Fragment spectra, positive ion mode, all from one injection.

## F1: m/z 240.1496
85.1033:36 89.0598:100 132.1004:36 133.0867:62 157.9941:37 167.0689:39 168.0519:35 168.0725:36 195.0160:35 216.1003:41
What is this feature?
Low-mass fragments fit 89.0598 C4H9O2+. Eluted at 1.9 min.

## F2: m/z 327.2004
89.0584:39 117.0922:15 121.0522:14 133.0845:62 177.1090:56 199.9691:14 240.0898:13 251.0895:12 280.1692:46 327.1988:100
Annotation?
Low-mass fragments fit 117.0922 C6H13O2+, 89.0584 C4H9O2+. Eluted at 2.2 min.

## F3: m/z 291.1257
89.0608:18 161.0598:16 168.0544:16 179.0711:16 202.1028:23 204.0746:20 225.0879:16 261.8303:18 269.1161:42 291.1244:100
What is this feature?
Low-mass fragments fit 89.0608 C4H9O2+. Eluted at 2.8 min.

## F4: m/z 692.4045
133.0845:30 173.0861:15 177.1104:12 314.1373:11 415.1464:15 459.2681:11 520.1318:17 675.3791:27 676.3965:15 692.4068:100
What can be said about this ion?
Best ion formula, uncertain: C30H62NO16+. This scan alone may not settle the call. Eluted at 3.0 min.

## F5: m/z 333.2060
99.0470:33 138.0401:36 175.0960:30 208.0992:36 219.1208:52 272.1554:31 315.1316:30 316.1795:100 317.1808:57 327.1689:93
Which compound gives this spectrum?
Mass differences fit NH3 to 316.1795. Eluted at 3.0 min.

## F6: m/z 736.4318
89.0588:22[C4H9O2+] 99.0436:8[C5H7O2+] 131.0691:6[C6H11O3+] 133.0849:19[C6H13O3+] 173.0739:6 177.1116:20[C8H17O4+] 195.1242:8[C8H19O5+] 239.1466:8[C10H23O6+] 719.4058:29[C32H63O17+ loss of NH3] 736.4315:100[C32H66NO17+ precursor]
Annotation?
Best ion formula, uncertain: C32H66NO17+. Eluted at 3.2 min.

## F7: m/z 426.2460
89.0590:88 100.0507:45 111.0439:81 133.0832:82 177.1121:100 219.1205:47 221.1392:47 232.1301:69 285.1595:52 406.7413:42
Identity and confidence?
Low-mass fragments fit 89.0590 C4H9O2+. Eluted at 3.3 min.

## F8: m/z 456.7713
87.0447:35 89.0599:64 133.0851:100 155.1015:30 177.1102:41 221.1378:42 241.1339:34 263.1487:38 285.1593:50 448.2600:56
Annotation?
Low-mass fragments fit 89.0599 C4H9O2+, 87.0447 C4H7O2+. Eluted at 3.4 min.

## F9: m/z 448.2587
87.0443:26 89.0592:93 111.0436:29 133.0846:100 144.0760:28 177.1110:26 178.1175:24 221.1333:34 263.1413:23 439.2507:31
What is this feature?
Low-mass fragments fit 89.0592 C4H9O2+, 87.0443 C4H7O2+. Eluted at 3.4 min.

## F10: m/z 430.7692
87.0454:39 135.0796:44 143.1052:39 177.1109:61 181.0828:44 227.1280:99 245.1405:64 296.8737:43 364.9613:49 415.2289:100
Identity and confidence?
Low-mass fragments fit 87.0454 C4H7O2+. Eluted at 4.4 min.

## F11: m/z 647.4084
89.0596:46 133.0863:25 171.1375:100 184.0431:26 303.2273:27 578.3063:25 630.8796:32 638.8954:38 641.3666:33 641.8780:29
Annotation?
Low-mass fragments fit 89.0596 C4H9O2+. Eluted at 4.9 min.

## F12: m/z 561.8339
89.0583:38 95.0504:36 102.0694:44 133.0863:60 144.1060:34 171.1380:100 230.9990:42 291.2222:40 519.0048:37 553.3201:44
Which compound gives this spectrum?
Low-mass fragments fit 95.0504 C6H7O+, 89.0583 C4H9O2+. Eluted at 4.9 min.

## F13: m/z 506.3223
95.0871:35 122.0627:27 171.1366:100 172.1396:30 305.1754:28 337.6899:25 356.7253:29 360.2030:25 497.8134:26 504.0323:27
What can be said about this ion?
No confident match or formula. Eluted at 5.2 min.

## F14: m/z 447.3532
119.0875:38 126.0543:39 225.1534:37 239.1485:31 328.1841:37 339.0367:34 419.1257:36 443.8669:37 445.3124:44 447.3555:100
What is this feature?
Best ion formula, uncertain: C25H48N2NaO3+. This ion alone may not settle the call. Much of the strong signal is not assigned to this ion. Eluted at 6.2 min.

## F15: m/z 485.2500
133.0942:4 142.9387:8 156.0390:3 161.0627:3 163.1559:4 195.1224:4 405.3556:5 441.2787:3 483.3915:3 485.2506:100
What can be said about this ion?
Low-mass fragments fit 163.1559 C6H19N4O+. Eluted at 7.9 min.

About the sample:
Organism: Homo sapiens
Mass spectrometer: maXis
Study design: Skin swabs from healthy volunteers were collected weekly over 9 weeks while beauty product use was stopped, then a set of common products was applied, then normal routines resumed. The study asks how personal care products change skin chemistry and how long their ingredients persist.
This injection: method: C18 positive ESI, maXis Q-TOF; clinical group: healthy; material: skin swab, Arm; time: week 0; treatment: personal products before study
Title: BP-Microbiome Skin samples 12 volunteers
